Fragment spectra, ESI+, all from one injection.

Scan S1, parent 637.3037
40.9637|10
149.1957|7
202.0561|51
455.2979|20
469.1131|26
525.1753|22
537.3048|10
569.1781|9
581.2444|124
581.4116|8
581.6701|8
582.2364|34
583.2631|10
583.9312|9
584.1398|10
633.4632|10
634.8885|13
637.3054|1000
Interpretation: Ion formula probably C23H46N6NaO13+. This scan alone may not settle the call. RT 5.0 min.

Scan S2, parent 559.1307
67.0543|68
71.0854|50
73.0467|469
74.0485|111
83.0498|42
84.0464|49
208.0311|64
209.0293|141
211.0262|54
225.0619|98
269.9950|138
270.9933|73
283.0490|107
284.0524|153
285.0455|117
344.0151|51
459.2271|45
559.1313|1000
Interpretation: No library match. No confident formula. Fragments with one fitting formula: 83.0498 C5H7O+, 71.0854 C5H11+, 67.0543 C5H7+. RT 5.3 min.

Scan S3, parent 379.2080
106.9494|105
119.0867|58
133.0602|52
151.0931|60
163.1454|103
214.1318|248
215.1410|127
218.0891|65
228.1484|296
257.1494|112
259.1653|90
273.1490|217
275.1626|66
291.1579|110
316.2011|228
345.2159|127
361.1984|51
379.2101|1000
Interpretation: Ion formula probably C19H32NaO6+. This ion alone may not settle the call. RT 5.0 min.
Annotated peaks: m/z 214.1318 C13H19NaO+•; m/z 215.1410 C13H20NaO+; m/z 228.1484 C14H21NaO+•; m/z 257.1494 C15H22NaO2+; m/z 259.1653 C15H24NaO2+; m/z 273.1490 C17H21O3+; m/z 316.2011 C18H29NaO3+•; m/z 361.1984 C19H30NaO5+ loss of H2O; m/z 379.2101 C19H32NaO6+ precursor

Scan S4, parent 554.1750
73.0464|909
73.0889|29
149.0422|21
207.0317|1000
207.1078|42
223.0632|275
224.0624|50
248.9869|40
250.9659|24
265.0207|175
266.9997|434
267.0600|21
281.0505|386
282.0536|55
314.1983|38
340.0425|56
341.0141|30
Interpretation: Reads as siloxane background ion. RT 5.4 min.

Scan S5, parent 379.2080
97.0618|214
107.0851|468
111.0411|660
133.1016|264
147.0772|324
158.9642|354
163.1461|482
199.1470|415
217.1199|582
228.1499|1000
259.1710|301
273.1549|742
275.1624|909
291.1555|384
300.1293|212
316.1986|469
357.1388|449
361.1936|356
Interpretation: Likely formula C19H32O6 ([M+Na]+, ion C19H32NaO6+). This scan alone may not settle the call. RT 5.0 min.
Annotated peaks: m/z 97.0618 C4H10NaO+; m/z 107.0851 C8H11+; m/z 111.0411 C4H8NaO2+; m/z 133.1016 C10H13+; m/z 147.0772 C8H12NaO+; m/z 199.1470 C15H19+; m/z 217.1199 C12H18NaO2+; m/z 228.1499 C16H20O+•; m/z 291.1555 C15H24NaO4+ loss of C4H8O2; m/z 316.1986 C18H29NaO3+•

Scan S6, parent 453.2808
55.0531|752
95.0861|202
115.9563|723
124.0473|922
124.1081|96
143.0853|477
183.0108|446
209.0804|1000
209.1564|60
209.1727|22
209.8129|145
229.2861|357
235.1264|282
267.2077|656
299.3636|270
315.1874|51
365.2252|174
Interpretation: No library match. No confident formula. Fragments with one fitting formula: 143.0853 C11H11+, 95.0861 C7H11+, 55.0531 C4H7+. RT 5.2 min.

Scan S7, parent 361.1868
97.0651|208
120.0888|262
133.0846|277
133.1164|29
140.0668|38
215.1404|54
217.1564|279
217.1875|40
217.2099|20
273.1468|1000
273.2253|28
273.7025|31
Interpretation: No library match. Ranked ion formulas (unconfirmed): C18H25N4O4+ (76% of fragment height). Fragments with one fitting formula: 97.0651 C6H9O+. RT 5.0 min.

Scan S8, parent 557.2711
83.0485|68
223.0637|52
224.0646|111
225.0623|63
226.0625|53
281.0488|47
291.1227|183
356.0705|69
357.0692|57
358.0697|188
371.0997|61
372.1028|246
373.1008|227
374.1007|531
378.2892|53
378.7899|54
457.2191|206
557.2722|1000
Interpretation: The ion is C29H42NaO9+. This scan alone may not settle the call. RT 5.2 min.

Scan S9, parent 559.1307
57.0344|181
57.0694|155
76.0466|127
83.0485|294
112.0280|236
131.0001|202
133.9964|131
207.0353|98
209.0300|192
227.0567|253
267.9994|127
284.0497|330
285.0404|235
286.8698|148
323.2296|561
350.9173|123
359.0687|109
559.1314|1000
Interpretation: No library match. No confident formula. Fragments with one fitting formula: 57.0694 C4H9+, 57.0344 C3H5O+. RT 5.3 min.

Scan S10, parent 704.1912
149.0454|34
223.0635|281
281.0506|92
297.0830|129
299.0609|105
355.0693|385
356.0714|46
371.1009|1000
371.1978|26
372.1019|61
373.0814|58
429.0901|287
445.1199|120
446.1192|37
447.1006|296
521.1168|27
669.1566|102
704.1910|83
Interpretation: Reads as siloxane background ion. RT 5.5 min.

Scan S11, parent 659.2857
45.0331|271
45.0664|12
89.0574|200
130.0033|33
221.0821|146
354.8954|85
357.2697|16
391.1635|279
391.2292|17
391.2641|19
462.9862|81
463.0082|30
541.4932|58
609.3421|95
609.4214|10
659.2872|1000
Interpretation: [M+Na]+ of C33H50O8P2; best candidate, uncertain: CC(C)(C)c1ccc(OP2(=O)OCC3(CO2)COP(=O)(Oc2ccc(C(C)(C)C)cc2C(C)(C)C)OC3)c(C(C)(C)C)c1. This ion alone may not settle the call. RT 5.0 min.
Annotated peaks: m/z 45.0331 C2H5O+; m/z 659.2872 C33H50NaO8P2+ precursor

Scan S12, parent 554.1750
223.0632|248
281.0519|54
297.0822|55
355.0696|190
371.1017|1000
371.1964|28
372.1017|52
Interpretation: Reads as siloxane background ion. RT 5.2 min.

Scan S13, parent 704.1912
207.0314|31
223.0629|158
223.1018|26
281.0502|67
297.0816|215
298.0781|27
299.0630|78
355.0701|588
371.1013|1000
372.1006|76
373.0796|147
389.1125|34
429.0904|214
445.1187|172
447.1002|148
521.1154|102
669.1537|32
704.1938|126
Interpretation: Reads as siloxane background ion. RT 5.6 min.

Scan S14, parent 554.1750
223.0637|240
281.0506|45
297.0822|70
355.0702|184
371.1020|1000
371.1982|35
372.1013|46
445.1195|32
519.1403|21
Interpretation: Reads as siloxane background ion. RT 5.3 min.

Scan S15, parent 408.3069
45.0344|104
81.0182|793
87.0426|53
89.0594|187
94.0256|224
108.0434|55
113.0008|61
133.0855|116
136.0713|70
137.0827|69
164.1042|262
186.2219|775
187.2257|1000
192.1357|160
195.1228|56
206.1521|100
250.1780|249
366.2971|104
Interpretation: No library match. No confident formula. Precursor loses C2H2O to 366.2971. Fragments with one fitting formula: 89.0594 C4H9O2+, 45.0344 C2H5O+. Often a marker: 89.0594 (polyethylene glycol unit); isomers are possible. RT 5.1 min.

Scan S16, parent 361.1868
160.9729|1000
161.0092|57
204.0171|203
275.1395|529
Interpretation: Ion formula probably C18H25N4O4+. Much of the strong signal is not assigned to this ion. RT 5.0 min.

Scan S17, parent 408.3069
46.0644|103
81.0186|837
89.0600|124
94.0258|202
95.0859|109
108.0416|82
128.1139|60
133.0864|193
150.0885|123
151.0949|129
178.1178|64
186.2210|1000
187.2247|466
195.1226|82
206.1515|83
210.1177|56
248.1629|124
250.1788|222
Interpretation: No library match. No confident formula. Fragments with one fitting formula: 133.0864 C6H13O3+, 95.0859 C7H11+, 89.0600 C4H9O2+, 46.0644 C2H8N+. Often a marker: 133.0864 (polyethylene glycol unit); isomers are possible. RT 5.0 min.

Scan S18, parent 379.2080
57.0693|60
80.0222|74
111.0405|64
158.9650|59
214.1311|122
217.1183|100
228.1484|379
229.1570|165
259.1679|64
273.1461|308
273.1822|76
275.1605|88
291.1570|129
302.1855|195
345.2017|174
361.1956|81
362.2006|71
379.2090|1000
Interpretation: Likely formula C19H32O6 ([M+Na]+, ion C19H32NaO6+). RT 5.0 min.
Annotated peaks: m/z 57.0693 C4H9+; m/z 111.0405 C4H8NaO2+; m/z 214.1311 C13H19NaO+•; m/z 217.1183 C12H18NaO2+; m/z 228.1484 C14H21NaO+•; m/z 273.1822 C16H26NaO2+; m/z 275.1605 C15H24NaO3+; m/z 361.1956 C19H30NaO5+ loss of H2O; m/z 379.2090 C19H32NaO6+ precursor

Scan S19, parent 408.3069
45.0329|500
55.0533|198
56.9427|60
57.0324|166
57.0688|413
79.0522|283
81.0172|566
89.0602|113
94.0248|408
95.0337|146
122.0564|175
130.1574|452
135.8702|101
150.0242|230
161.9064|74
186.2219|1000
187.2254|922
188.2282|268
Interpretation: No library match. No confident formula. Fragments with one fitting formula: 89.0602 C4H9O2+, 57.0688 C4H9+, 57.0324 C3H5O+, 55.0533 C4H7+, 45.0329 C2H5O+. RT 4.9 min.

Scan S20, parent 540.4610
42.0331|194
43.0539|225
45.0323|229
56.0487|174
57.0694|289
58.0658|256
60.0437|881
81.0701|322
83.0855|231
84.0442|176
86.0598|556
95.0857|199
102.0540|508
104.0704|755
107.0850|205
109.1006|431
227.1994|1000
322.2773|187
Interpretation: Ion formula probably C32H62NO5+. RT 5.8 min.
Annotated peaks: m/z 42.0331 C2H4N+; m/z 43.0539 C3H7+; m/z 45.0323 C2H5O+; m/z 56.0487 C3H6N+; m/z 57.0694 C4H9+; m/z 58.0658 C3H8N+; m/z 60.0437 C2H6NO+; m/z 81.0701 C6H9+; m/z 83.0855 C6H11+; m/z 84.0442 C4H6NO+; m/z 86.0598 C4H8NO+; m/z 95.0857 C7H11+; m/z 102.0540 C4H8NO2+; m/z 104.0704 C4H10NO2+; m/z 107.0850 C8H11+; m/z 109.1006 C8H13+; m/z 227.1994 C14H27O2+

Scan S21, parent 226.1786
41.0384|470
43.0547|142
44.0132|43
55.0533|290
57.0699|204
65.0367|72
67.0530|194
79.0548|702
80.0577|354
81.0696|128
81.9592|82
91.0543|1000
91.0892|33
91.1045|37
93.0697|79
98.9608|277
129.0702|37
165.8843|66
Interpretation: The ion is C13H24NO2+. This scan alone may not settle the call. RT 4.9 min.
Annotated peaks: m/z 41.0384 C3H5+; m/z 43.0547 C3H7+; m/z 44.0132 CH2NO+; m/z 55.0533 C4H7+; m/z 57.0699 C4H9+; m/z 67.0530 C5H7+; m/z 79.0548 C6H7+; m/z 81.0696 C6H9+; m/z 91.0543 C7H7+; m/z 93.0697 C7H9+

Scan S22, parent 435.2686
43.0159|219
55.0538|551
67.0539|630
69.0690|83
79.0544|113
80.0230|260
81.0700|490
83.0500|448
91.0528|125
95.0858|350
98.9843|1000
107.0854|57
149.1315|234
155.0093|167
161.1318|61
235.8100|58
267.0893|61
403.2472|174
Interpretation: Likely formula C23H40O6 ([M+Na]+, ion C23H40NaO6+). This scan alone may not settle the call. RT 5.2 min.
Annotated peaks: m/z 55.0538 C4H7+; m/z 67.0539 C5H7+; m/z 69.0690 C5H9+; m/z 79.0544 C6H7+; m/z 81.0700 C6H9+; m/z 83.0500 C5H7O+; m/z 95.0858 C7H11+; m/z 107.0854 C8H11+; m/z 149.1315 C11H17+; m/z 161.1318 C12H17+; m/z 403.2472 C22H36NaO5+ loss of CH4O

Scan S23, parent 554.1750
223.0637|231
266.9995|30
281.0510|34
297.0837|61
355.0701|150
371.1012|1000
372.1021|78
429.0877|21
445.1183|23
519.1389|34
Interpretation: Reads as siloxane background ion. RT 5.4 min.

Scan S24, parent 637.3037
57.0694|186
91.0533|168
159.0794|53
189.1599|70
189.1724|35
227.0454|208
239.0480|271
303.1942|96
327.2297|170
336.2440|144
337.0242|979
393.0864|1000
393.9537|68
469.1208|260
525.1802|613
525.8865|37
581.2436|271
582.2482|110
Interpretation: Likely formula C33H50O8P2 ([M+H]+, ion C33H51O8P2+). RT 5.0 min.
Annotated peaks: m/z 57.0694 C4H9+; m/z 91.0533 C7H7+; m/z 159.0794 C11H11O+; m/z 227.0454 C10H12O4P+; m/z 303.1942 C19H27O3+; m/z 393.0864 C15H23O8P2+; m/z 525.1802 C25H35O8P2+; m/z 581.2436 C29H43O8P2+ loss of C4H8
Possible structures for C33H50O8P2 [M+H]+ (probability): 0.48 CC(C)(C)c1ccc(OP2(=O)OCC3(CO2)COP(=O)(Oc2ccc(C(C)(C)C)cc2C(C)(C)C)OC3)c(C(C)(C)C)c1; 0.52 none of these

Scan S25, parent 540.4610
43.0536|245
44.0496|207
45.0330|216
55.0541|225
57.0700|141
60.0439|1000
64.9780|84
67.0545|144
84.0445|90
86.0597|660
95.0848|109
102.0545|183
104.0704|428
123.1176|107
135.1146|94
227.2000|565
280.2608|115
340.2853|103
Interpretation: Ion formula probably C32H62NO5+. RT 5.8 min.
Annotated peaks: m/z 43.0536 C3H7+; m/z 44.0496 C2H6N+; m/z 45.0330 C2H5O+; m/z 55.0541 C4H7+; m/z 57.0700 C4H9+; m/z 60.0439 C2H6NO+; m/z 67.0545 C5H7+; m/z 84.0445 C4H6NO+; m/z 86.0597 C4H8NO+; m/z 95.0848 C7H11+; m/z 102.0545 C4H8NO2+; m/z 104.0704 C4H10NO2+; m/z 123.1176 C9H15+; m/z 227.2000 C14H27O2+; m/z 340.2853 C20H38NO3+

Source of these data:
Organism or sample type: Thapsia garganica
Preparation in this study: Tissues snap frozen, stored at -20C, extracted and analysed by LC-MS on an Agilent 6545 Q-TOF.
Project: Thapsia Chemical Defense
